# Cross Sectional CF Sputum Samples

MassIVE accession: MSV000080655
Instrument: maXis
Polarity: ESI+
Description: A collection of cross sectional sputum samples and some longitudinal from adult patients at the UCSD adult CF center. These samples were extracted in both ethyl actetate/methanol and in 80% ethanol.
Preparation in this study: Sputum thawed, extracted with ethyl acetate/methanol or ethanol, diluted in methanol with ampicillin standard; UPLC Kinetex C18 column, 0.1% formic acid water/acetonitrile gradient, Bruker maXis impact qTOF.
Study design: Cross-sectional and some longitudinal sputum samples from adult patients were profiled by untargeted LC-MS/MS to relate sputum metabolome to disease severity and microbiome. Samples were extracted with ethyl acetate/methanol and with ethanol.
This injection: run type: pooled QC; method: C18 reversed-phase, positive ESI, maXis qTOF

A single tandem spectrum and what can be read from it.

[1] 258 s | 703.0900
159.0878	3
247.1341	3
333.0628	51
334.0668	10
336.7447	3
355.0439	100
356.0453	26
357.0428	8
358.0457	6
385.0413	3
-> Formula candidates: C21H29N4O19P2+ (score 0.14, explains 91%).
